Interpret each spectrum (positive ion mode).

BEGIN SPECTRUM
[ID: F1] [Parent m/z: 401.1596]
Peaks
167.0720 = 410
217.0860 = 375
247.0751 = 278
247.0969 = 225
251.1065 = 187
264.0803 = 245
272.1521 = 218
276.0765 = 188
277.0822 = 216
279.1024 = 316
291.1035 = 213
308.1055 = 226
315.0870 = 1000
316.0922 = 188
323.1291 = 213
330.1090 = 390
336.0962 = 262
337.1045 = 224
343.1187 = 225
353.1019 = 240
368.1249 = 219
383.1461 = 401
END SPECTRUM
Assigned ions: 353.1019 C20H17O6+, 343.1187 C19H19O6+, 315.0870 C17H15O6+, 279.1024 C18H15O3+, 247.0969 C14H15O4+, 217.0860 C13H13O3+. Tentatively syringaresinol, COc1cc(C2OCC3C(c4cc(OC)c(O)c(OC)c4)OCC23)cc(OC)c1O (C22H26O8, [M+H-H2O]+). Retention 183 s.
Candidates for C22H26O8 [M+H-H2O]+, with the chance of each: syringaresinol, COc1cc(C2OCC3C(c4cc(OC)c(O)c(OC)c4)OCC23)cc(OC)c1O: 0.52; other: 0.48

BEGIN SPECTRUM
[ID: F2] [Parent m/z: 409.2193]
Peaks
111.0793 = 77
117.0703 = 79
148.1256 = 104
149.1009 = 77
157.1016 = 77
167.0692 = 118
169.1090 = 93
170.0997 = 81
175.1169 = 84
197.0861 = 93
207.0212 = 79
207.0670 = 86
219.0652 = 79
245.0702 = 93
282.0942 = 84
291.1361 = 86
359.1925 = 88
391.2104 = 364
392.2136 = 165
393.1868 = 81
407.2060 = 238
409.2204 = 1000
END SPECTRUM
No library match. Formula: undetermined. Precursor loses H2O to 391.2104. Fragments with one fitting formula: 157.1016 C12H13+, 117.0703 C9H9+. Retention 184 s.

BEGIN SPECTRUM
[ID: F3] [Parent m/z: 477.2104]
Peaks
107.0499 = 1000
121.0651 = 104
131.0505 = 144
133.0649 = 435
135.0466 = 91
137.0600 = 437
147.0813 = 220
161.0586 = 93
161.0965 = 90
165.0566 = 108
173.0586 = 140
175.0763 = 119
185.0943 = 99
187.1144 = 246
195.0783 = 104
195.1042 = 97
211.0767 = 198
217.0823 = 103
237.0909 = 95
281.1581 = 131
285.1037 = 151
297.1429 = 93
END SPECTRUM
Fragment formulas: 281.1581 C12H25O7+, 211.0767 C14H11O2+, 147.0813 C10H11O+, 137.0600 C8H9O2+, 133.0649 C9H9O+, 107.0499 C7H7O+. Likely formula C25H32O9 ([M+H]+, ion C25H33O9+). Retention 189 s.

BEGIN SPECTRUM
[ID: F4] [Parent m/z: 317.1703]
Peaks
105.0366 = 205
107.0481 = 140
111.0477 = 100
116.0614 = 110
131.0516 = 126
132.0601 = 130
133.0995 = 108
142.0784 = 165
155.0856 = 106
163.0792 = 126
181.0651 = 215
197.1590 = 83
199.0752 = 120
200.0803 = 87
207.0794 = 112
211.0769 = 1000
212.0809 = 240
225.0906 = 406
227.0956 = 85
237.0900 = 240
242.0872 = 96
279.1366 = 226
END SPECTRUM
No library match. Formula: undetermined. Fragments with one fitting formula: 155.0856 C12H11+. Retention 204 s.

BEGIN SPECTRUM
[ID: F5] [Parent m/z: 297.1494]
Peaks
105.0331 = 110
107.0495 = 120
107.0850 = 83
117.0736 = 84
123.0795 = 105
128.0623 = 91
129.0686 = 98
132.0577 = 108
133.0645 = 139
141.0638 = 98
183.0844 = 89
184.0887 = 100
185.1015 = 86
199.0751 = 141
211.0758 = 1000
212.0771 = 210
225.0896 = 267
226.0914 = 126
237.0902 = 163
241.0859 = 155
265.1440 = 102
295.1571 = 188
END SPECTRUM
Tentative composition C19H21O3+. This scan alone may not settle the call. Retention 206 s.

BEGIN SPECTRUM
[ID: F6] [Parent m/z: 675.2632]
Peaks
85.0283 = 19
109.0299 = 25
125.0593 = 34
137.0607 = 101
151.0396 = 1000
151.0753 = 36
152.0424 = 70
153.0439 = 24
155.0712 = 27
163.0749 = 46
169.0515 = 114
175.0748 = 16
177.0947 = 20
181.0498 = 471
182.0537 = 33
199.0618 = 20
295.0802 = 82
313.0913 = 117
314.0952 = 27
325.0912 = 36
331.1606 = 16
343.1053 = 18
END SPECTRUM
Main product ions: 313.0913 C14H17O8+, 181.0498 C9H9O4+, 151.0396 C8H7O3+, 137.0607 C8H9O2+. Tentatively COc1cc(CC(CO)C(CO)Cc2ccc(OC3OC(COC(=O)c4ccc(O)c(OC)c4)C(O)C(O)C3O)c(OC)c2)ccc1O or a related isomer (C34H42O14, [M+H]+). Class: Lignan glycosides. Retention 212 s.
Candidates for C34H42O14 [M+H]+, with the chance of each: COc1cc(CC(CO)C(CO)Cc2ccc(OC3OC(COC(=O)c4ccc(O)c(OC)c4)C(O)C(O)C3O)c(OC)c2)ccc1O: 0.56; other: 0.44

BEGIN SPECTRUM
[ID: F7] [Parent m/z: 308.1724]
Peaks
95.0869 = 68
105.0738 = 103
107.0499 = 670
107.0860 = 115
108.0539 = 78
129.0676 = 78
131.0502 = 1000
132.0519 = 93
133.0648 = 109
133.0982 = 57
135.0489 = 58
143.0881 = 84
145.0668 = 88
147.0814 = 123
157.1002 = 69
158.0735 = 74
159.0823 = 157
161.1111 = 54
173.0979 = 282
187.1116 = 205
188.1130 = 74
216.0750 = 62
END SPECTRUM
Tentative composition C14H22N5O3+. The call may need more than this one scan. Retention 217 s.

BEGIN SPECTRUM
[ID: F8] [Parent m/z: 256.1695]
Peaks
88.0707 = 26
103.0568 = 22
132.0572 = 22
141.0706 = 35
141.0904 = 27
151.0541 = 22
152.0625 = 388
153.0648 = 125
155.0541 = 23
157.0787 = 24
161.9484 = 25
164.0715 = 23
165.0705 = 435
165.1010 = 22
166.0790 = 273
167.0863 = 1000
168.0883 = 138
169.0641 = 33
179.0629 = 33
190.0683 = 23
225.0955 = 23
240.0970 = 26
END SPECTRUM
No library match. Tentative formulas, best first: C17H22NO+ 0.83. Top candidate: [M+H]+ of C17H21NO. Retention 217 s.

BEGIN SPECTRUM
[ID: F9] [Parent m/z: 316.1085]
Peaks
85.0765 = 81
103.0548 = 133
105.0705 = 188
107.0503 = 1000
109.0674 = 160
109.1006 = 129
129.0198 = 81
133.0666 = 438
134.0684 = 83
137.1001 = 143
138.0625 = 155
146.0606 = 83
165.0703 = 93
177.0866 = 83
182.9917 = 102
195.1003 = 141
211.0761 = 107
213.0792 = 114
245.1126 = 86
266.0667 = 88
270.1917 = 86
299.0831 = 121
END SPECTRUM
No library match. Tentative formulas, best first: C14H17F3N3S+ 0.13. Precursor loses NH3 to 299.0831. Fragments with one fitting formula: 109.1006 C8H13+, 105.0705 C8H9+, 103.0548 C8H7+. Retention 219 s.

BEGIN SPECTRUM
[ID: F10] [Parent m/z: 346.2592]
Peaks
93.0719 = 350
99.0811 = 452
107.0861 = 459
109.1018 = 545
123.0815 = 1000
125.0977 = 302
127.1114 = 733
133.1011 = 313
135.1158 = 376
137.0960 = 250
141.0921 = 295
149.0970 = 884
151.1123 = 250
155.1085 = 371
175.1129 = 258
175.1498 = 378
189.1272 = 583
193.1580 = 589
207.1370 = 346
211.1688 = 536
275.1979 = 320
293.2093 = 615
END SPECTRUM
Tentative composition C18H36NO5+. This scan alone may not settle the call. Retention 227 s.

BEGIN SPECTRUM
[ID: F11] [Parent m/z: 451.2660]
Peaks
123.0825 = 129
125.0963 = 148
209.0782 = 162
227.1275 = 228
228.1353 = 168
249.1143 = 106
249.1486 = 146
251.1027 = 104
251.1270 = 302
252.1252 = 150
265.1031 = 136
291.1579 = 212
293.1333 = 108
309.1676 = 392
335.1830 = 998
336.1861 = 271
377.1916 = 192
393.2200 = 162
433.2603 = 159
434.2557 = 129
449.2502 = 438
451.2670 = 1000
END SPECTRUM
Fragments: 377.1916 C19H30NaO6+, 335.1830 C17H28NaO5+, 309.1676 C15H26NaO5+, 291.1579 C15H24NaO4+, 227.1275 C12H19O4+, 209.0782 C9H14NaO4+. Tentative composition C23H40NaO7+. Retention 244 s.

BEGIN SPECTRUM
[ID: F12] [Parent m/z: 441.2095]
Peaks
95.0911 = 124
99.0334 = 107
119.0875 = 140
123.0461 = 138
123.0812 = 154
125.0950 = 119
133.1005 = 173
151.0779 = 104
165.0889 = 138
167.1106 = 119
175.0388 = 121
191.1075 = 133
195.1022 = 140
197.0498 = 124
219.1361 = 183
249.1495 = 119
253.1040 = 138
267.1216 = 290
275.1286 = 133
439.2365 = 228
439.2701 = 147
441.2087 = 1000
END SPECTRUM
Composition C20H34NaO9+; not identified further. Another ion of the same compound would help confirm this. Retention 244 s.

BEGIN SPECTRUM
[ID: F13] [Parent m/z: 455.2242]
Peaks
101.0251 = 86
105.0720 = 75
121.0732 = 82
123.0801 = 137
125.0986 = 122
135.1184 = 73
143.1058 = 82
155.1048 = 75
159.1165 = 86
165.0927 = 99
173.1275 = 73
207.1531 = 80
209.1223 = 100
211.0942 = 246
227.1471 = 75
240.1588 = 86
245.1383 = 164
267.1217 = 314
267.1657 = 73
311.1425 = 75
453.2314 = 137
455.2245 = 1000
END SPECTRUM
Tentative composition C21H36NaO9+. This scan alone may not settle the call. Retention 258 s.

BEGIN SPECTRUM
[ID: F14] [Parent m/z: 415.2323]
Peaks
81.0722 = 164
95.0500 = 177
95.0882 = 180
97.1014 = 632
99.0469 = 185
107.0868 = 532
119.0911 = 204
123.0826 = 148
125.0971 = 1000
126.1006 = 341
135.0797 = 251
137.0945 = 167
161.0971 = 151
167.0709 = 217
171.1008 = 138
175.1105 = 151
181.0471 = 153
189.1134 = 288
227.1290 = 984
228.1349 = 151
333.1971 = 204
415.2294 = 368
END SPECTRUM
Tentative composition C21H35O8+. Another ion of the same compound would help confirm this. Retention 260 s.

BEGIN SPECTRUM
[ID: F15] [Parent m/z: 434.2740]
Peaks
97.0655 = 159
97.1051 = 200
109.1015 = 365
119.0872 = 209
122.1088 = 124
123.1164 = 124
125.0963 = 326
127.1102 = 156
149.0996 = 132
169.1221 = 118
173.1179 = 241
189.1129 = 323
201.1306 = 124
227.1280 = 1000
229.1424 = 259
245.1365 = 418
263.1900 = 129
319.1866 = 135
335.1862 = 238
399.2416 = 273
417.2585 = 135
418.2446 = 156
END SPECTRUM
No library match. Formula: undetermined. Fragments with one fitting formula: 173.1179 C9H17O3+, 109.1015 C8H13+, 97.0655 C6H9O+. Retention 279 s.

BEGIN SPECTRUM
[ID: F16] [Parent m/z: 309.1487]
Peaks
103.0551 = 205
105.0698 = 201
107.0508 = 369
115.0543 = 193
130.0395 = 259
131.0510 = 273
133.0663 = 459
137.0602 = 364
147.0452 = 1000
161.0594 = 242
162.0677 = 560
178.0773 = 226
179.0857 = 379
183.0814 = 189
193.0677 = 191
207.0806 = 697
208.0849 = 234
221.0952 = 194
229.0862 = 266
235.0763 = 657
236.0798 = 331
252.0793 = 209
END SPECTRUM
Fragments: 235.0763 C16H11O2+, 207.0806 C15H11O+, 179.0857 C14H11+, 137.0602 C8H9O2+. Tentative composition C20H21O3+. Retention 287 s.

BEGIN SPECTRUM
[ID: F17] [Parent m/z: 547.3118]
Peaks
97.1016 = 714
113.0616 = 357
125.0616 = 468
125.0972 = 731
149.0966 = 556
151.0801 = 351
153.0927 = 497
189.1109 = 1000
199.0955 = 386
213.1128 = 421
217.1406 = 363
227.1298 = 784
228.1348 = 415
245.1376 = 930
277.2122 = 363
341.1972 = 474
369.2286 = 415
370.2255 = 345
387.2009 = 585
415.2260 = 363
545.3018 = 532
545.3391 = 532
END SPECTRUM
Tentative composition C27H47O11+. This scan alone may not settle the call. Retention 287 s.

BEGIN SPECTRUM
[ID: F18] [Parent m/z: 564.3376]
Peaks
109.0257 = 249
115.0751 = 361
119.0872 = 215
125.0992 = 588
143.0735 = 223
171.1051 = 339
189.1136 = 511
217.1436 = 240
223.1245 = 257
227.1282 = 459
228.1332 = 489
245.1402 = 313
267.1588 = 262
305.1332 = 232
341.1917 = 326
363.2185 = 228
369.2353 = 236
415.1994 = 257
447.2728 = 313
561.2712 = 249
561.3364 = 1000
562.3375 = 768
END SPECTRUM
Tentative composition C27H50NO11+. Another ion of the same compound would help confirm this. Retention 287 s.

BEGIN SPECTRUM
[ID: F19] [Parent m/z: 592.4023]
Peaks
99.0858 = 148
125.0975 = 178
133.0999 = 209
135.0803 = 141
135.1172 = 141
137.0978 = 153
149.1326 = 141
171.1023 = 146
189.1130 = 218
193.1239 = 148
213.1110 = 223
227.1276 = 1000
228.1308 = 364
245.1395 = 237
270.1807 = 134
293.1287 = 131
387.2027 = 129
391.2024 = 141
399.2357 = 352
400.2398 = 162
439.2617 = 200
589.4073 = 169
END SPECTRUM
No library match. Formula: undetermined. Fragments with one fitting formula: 171.1023 C9H15O3+, 149.1326 C11H17+, 135.1172 C10H15+. Retention 294 s.

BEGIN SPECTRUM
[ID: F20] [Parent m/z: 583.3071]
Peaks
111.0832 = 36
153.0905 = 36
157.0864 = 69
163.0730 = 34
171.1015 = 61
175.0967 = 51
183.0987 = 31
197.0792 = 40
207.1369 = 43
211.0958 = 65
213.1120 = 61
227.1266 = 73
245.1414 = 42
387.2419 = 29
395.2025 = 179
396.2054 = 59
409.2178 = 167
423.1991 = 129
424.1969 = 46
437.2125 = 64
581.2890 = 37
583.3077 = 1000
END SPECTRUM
Tentative composition C28H48NaO11+. Retention 296 s.

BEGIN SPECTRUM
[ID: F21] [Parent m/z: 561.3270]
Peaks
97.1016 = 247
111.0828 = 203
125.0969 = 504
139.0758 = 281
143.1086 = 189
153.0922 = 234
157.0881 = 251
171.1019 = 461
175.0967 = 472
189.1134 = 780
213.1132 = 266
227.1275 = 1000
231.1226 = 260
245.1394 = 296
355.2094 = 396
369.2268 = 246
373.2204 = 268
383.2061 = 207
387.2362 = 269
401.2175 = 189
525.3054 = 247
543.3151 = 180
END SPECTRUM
Fragments: 227.1275 C12H19O4+, 189.1134 C9H17O4+. Tentative composition C28H49O11+. Retention 298 s.

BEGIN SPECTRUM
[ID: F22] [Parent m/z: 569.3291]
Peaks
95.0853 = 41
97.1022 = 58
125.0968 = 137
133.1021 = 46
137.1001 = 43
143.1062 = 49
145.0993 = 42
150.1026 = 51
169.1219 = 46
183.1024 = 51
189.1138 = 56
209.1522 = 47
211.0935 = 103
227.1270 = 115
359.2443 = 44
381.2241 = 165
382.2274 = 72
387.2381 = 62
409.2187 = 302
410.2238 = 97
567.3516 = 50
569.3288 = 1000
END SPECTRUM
Likely formula C28H50O10 ([M+Na]+, ion C28H50NaO10+). Another ion of the same compound would help confirm this. Retention 302 s.

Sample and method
Organism: Homo sapiens
Instrument: maXis
Side: Left
Extract: methanol 100%
Time: lab visit
Material: face skin swab
Clinical group: transplant recipients, chronic illness
Method: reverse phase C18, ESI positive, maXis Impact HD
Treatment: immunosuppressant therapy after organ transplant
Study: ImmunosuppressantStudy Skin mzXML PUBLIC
